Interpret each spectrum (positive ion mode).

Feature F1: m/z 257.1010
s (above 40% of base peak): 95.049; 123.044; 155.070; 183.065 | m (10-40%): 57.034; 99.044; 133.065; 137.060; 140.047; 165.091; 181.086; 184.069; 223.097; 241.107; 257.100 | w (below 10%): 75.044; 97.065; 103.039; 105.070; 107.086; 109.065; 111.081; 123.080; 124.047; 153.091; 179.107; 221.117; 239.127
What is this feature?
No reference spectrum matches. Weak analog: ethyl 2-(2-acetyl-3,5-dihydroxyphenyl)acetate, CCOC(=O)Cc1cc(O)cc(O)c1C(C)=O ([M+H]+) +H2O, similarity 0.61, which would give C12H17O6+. Ranked ion formulas (unconfirmed): C12H17O6+ 0.61. Top candidate: [M+H]+ of C12H16O6. If C12H17O6+: fragments: 183.065 C9H11O4+, 181.086 C10H13O3+, 179.107 C11H15O2+, 165.091 C10H13O2+, 155.070 C8H11O3+, 153.091 C9H13O2+, 137.060 C8H9O2+, 133.065 C9H9O+, 123.044 C7H7O2+, 111.081 C7H11O+, 109.065 C7H9O+, 107.086 C8H11+, 105.070 C8H9+, 103.039 C4H7O3+, 99.044 C5H7O2+, 97.065 C6H9O+, 95.049 C6H7O+, 75.044 C3H7O2+, 57.034 C3H5O+. Neutral losses: C6H10O5 to 95.049. Retention time: 97 s.

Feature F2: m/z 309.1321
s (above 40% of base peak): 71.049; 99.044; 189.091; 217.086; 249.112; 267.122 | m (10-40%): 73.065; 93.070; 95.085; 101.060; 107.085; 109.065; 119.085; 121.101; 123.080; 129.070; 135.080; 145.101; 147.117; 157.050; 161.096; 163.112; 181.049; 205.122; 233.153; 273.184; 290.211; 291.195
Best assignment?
Best ion formula, uncertain: C14H22NaO6+. This ion alone may not settle the call. Estimated probability 0.53. Retention time: 156 s.
Assigned peaks: 71.049 C4H7O+; 73.065 C4H9O+; 93.070 C7H9+; 95.085 C7H11+; 99.044 C5H7O2+; 101.060 C5H9O2+; 107.085 C8H11+; 109.065 C7H9O+; 119.085 C9H11+; 129.070 C10H9+; 135.080 C9H11O+; 145.101 C11H13+; 147.117 C11H15+; 157.050 C7H9O4+; 161.096 C11H13O+; 163.112 C11H15O+; 181.049 C9H9O4+; 189.091 C12H13O2+; 205.122 C13H17O2+; 217.086 C13H13O3+; 249.112 C14H17O4+; 267.122 C14H19O5+

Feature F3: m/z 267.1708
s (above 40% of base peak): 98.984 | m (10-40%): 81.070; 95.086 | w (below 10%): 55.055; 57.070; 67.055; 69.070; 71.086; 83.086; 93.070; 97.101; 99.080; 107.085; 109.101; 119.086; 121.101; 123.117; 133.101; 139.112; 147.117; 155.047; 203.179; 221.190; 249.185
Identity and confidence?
Likely formula C12H27O4P ([M+H]+, ion C12H28O4P+). Estimated probability 0.84. Retention time: 244 s.
Chance of each structure for C12H27O4P [M+H]+: 30% Tributyl phosphate, CCCCOP(=O)(OCCCC)OCCCC; 5% Triisobutyl phosphate, CC(C)COP(=O)(OCC(C)C)OCC(C)C; 65% something else
Assigned peaks: 57.070 C4H9+; 67.055 C5H7+; 69.070 C5H9+; 81.070 C6H9+; 83.086 C6H11+; 93.070 C7H9+; 95.086 C7H11+; 98.984 H4O4P+; 99.080 C6H11O+; 107.085 C8H11+; 109.101 C8H13+; 119.086 C9H11+; 133.101 C10H13+; 147.117 C11H15+; 155.047 C4H12O4P+

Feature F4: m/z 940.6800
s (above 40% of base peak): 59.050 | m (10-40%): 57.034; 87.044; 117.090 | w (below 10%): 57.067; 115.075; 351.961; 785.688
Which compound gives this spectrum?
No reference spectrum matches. No confident formula. By mass alone: 87.044 C4H7O2+, 59.050 C3H7O+, 57.034 C3H5O+. Retention time: 402 s.

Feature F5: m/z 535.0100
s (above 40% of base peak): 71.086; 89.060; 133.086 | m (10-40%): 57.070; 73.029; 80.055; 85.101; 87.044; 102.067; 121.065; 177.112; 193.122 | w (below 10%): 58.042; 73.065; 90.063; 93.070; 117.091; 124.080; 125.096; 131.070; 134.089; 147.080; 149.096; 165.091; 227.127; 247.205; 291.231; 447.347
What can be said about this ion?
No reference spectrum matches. No confident formula. By mass alone: 93.070 C7H9+, 89.060 C4H9O2+, 87.044 C4H7O2+, 85.101 C6H13+, 73.065 C4H9O+, 73.029 C3H5O2+, 71.086 C5H11+, 57.070 C4H9+. Often a marker: 89.060 (polyethylene glycol unit); isomers are possible. Retention time: 256 s.

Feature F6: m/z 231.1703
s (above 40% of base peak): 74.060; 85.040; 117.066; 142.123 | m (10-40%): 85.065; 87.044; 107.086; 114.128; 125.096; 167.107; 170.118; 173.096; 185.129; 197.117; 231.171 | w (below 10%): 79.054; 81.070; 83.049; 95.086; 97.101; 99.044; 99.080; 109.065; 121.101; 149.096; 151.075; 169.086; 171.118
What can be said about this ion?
Likely formula C11H22N2O3 ([M+H]+, ion C11H23N2O3+). Estimated probability 0.89. Retention time: 135 s.
Assigned peaks: 74.060 C3H8NO+; 79.054 C6H7+; 81.070 C6H9+; 83.049 C5H7O+; 85.040 C3H5N2O+; 85.065 C5H9O+; 95.086 C7H11+; 97.101 C7H13+; 99.044 C5H7O2+; 99.080 C6H11O+; 107.086 C8H11+; 109.065 C7H9O+; 114.128 C7H16N+; 117.066 C4H9N2O2+; 142.123 C8H16NO+; 149.096 C10H13O+; 167.107 C10H15O2+; 170.118 C9H16NO2+; 185.129 C9H17N2O2+; 231.171 precursor

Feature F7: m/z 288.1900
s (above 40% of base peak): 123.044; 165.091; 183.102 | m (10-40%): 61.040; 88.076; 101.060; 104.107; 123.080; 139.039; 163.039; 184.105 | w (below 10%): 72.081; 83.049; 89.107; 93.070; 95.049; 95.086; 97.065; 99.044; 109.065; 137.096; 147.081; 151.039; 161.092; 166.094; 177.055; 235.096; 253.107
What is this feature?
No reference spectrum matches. No confident formula. By mass alone: 104.107 C5H14NO+, 95.086 C7H11+, 88.076 C4H10NO+. Often a marker: 104.107 (choline); isomers are possible. Retention time: 83 s.

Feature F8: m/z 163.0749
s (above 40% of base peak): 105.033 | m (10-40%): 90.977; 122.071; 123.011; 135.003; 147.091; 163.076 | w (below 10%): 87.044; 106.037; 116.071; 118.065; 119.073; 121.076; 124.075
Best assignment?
Likely formula C10H10O2 ([M+H]+, ion C10H11O2+). Estimated probability 0.81. Retention time: 410 s.
Chance of each structure for C10H10O2 [M+H]+: 18% 3-methyl-2,4-benzodioxepine, CC1OC=c2ccccc2=CO1; 11% Allyl benzoate, C=CCOC(=O)c1ccccc1; 10% 1-(7-methoxycyclohepta-1,3,4,6-tetraen-1-yl)ethanone, COC1=CC=C=CC=C1C(C)=O; 61% something else
Assigned peaks: 87.044 C4H7O2+; 105.033 C7H5O+; 163.076 precursor

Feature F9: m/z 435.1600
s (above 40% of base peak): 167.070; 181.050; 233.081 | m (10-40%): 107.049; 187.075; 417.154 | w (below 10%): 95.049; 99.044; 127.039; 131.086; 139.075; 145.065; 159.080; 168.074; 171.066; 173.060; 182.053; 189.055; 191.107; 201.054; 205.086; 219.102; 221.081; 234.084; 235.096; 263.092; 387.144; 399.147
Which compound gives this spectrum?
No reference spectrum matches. Ranked ion formulas (unconfirmed): C17H27N2O11+ 0.37. Retention time: 141 s.

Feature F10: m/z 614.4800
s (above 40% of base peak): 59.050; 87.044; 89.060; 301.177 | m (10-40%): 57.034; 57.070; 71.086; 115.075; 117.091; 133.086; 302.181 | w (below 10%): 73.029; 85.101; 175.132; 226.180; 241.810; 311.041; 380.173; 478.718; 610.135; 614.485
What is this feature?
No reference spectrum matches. No confident formula. By mass alone: 89.060 C4H9O2+, 87.044 C4H7O2+, 85.101 C6H13+, 71.086 C5H11+, 59.050 C3H7O+, 57.070 C4H9+, 57.034 C3H5O+. Often a marker: 89.060 (polyethylene glycol unit); isomers are possible. Retention time: 388 s.

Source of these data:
Source: Homo sapiens
MS platform: Q Exactive
Sample metadata: material: oral cavity swab; extract: ethanol-water (9:1); method: C18 reverse phase, positive ESI, Q Exactive; time: day 5
